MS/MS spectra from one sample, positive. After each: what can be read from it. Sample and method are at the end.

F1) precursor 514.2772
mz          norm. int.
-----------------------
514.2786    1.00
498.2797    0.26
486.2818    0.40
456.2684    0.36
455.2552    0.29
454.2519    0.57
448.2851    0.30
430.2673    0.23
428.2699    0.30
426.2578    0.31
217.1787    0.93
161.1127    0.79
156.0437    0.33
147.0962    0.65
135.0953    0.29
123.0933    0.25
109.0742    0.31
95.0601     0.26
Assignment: Neutral losses: CO to 486.2818. Fragments with one fitting formula: 95.0601 C5H7N2+. Observed at 321 s.

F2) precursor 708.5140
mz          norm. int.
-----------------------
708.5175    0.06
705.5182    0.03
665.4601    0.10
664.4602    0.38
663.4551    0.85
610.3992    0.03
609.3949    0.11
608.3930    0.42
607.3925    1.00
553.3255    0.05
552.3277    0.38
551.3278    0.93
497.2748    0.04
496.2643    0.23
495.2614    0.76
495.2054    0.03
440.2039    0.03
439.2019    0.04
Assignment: Ranked ion formulas (unconfirmed): C51H66NO+ (65% of fragment height). Neutral losses: C2H7N to 663.4551. Observed at 505 s.

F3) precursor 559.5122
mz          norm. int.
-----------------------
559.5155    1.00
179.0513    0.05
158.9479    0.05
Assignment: Reads as inorganic or metal-containing ion. A better scan would help confirm this. Observed at 515 s.

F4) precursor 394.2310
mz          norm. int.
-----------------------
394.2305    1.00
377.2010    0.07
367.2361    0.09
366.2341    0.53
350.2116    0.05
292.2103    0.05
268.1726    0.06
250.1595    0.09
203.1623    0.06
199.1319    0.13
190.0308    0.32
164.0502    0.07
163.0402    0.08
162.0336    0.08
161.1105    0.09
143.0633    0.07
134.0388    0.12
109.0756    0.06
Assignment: Neutral losses: CO to 366.2341. Fragments with one fitting formula: 109.0756 C6H9N2+. Observed at 339 s.

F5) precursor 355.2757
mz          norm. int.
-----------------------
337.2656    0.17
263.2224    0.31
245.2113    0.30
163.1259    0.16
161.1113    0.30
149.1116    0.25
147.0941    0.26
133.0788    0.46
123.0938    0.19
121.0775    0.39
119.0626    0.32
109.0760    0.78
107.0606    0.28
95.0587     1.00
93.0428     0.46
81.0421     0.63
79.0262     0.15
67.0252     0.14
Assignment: Neutral losses: H2O to 337.2656. Fragments with one fitting formula: 109.0760 C6H9N2+, 107.0606 C6H7N2+. Observed at 342 s.

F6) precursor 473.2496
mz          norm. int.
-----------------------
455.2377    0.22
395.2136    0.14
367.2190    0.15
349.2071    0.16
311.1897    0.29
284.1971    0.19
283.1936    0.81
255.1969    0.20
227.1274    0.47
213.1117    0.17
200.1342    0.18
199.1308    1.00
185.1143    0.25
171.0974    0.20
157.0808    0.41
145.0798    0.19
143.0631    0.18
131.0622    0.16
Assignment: Neutral losses: H2O to 455.2377. Observed at 322 s.

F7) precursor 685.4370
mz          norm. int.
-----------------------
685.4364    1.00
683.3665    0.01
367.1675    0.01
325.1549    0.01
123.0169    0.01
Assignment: The ion is C42H63NaO4P+. Another ion of the same compound would help confirm this. Observed at 505 s.

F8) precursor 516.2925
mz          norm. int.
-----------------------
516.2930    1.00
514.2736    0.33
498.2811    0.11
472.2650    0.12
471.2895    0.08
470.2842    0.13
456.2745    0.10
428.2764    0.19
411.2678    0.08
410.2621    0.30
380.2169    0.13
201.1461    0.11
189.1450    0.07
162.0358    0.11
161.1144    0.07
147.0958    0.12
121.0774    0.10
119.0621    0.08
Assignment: Best ion formula, uncertain: C27H43NNaO7+. Another ion of the same compound would help confirm this. Observed at 315 s.

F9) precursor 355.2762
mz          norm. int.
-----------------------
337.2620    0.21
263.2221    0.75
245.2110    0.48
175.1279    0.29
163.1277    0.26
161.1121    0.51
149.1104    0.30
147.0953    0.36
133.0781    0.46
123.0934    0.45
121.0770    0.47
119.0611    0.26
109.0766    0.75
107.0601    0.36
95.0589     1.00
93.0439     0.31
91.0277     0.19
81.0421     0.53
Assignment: Fragments with one fitting formula: 109.0766 C6H9N2+, 107.0601 C6H7N2+, 93.0439 C5H5N2+. Observed at 344 s.

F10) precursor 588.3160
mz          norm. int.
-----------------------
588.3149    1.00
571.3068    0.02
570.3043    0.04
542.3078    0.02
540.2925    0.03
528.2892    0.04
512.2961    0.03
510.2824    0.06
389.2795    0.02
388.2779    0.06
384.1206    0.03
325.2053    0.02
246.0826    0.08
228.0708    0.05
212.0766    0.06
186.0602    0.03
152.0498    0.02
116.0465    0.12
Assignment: Neutral losses: H2O to 570.3043, CH2O2 to 542.3078. Observed at 332 s.

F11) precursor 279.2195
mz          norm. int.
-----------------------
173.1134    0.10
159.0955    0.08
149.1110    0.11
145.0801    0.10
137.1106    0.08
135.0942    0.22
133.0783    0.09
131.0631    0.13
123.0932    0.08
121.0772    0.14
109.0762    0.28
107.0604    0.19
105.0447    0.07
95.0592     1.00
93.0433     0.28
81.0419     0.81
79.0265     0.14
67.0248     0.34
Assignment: Fragments with one fitting formula: 109.0762 C6H9N2+, 107.0604 C6H7N2+, 105.0447 C6H5N2+. Observed at 303 s.

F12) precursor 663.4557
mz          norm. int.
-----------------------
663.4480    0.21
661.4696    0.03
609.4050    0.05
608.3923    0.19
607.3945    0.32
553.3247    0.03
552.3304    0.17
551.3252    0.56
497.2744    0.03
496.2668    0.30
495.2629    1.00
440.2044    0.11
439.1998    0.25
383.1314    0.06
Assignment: Best ion formula, uncertain: C42H64O4P+. Another ion of the same compound would help confirm this. Observed at 510 s.

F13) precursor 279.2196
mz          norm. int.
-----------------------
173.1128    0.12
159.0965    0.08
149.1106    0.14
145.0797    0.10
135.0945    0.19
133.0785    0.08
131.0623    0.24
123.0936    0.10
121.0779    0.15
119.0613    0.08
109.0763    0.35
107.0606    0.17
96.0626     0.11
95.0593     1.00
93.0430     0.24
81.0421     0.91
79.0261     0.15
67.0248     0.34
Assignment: Fragments with one fitting formula: 109.0763 C6H9N2+, 107.0606 C6H7N2+. Observed at 302 s.

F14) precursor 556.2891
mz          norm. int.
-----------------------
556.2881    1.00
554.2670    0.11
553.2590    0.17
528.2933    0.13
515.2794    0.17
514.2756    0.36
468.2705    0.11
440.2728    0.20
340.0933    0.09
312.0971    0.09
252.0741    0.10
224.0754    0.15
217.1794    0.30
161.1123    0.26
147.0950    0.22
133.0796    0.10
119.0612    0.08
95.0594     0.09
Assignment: Neutral losses: CO to 528.2933, C2H2O to 514.2756. Observed at 317 s.

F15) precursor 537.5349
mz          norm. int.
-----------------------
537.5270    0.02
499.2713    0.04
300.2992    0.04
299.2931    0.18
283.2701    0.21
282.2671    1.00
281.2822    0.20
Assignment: Ranked ion formulas (unconfirmed): C34H69N2O2+ (50% of fragment height). Observed at 522 s.

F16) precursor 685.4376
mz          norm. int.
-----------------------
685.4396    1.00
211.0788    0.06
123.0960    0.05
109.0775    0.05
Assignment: Best ion formula, uncertain: C42H63NaO4P+. Another ion of the same compound would help confirm this. Observed at 500 s.

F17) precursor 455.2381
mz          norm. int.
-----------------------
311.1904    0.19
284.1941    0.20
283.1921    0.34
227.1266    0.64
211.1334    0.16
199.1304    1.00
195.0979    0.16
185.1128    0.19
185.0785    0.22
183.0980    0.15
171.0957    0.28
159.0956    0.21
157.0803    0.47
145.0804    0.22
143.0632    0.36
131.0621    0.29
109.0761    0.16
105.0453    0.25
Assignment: Fragments with one fitting formula: 109.0761 C6H9N2+. Observed at 341 s.

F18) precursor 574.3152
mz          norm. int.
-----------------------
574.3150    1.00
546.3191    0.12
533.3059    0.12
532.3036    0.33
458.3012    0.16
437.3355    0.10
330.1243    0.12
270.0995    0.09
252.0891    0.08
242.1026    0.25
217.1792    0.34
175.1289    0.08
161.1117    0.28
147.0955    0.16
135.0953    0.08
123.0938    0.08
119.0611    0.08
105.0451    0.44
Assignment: Neutral losses: CO to 546.3191, C2H2O to 532.3036. Fragments with one fitting formula: 105.0451 C6H5N2+. Observed at 361 s.

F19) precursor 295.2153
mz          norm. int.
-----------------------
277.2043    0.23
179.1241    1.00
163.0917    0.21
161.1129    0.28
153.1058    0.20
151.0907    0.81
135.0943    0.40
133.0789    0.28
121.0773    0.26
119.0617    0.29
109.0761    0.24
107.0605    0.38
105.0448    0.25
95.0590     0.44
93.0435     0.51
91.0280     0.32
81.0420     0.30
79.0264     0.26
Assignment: Neutral losses: H2O to 277.2043. Fragments with one fitting formula: 109.0761 C6H9N2+, 107.0605 C6H7N2+, 105.0448 C6H5N2+. Observed at 308 s.

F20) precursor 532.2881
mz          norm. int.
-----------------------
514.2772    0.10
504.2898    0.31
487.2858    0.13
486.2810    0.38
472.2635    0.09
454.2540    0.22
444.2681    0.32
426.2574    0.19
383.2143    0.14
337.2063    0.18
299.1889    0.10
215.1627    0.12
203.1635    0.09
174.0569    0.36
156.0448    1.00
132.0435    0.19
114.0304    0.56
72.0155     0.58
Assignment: Neutral losses: H2O to 514.2772, CH2O2 to 486.2810. Observed at 320 s.

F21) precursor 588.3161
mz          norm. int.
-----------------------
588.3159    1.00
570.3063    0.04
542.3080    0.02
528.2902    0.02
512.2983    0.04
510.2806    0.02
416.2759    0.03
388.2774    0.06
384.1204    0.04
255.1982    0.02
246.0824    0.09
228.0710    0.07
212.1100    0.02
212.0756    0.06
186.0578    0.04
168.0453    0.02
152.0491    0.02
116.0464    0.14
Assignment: Neutral losses: H2O to 570.3063, CH2O2 to 542.3080. Observed at 334 s.

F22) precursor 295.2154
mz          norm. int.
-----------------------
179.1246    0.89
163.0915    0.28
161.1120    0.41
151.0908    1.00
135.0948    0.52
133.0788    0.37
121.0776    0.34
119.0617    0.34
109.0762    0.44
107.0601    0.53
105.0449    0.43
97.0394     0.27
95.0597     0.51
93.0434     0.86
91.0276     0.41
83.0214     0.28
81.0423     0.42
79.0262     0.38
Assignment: Fragments with one fitting formula: 109.0762 C6H9N2+, 107.0601 C6H7N2+, 105.0449 C6H5N2+, 95.0597 C5H7N2+. Observed at 309 s.

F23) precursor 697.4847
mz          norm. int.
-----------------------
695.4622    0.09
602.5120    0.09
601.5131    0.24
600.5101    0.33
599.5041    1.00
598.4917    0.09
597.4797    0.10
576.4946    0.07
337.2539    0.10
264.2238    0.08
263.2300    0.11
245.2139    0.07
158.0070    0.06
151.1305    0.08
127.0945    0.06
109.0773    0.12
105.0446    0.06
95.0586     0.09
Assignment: Likely the lipid PA 36:4 (C39H69O8P, [M+H]+). A better scan would help confirm this. Observed at 388 s.
Peak assignments: 337.2539 C24H33O+; 599.5041 C39H67O4+

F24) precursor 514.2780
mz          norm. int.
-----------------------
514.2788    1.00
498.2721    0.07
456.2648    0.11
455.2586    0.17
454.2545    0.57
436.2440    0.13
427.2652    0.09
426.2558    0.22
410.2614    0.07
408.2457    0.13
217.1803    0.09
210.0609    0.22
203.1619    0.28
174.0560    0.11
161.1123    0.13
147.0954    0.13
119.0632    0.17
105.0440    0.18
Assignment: Neutral losses: C2H4O2 to 454.2545. Fragments with one fitting formula: 105.0440 C6H5N2+. Observed at 335 s.

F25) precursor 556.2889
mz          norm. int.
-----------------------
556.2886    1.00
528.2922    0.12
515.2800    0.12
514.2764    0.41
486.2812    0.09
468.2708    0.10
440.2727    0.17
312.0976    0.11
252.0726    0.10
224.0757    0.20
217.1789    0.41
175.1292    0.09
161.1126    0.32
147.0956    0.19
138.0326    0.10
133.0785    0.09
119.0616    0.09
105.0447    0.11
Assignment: Neutral losses: CO to 528.2922, C2H2O to 514.2764. Fragments with one fitting formula: 105.0447 C6H5N2+. Observed at 316 s.

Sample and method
Species named by the depositors: Several mushrooms species
Acquired on: impact HD
Sample: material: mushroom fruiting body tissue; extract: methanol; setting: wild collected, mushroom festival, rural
Data set: Mount Pisgah Mushrooms 2019 Samples
Repository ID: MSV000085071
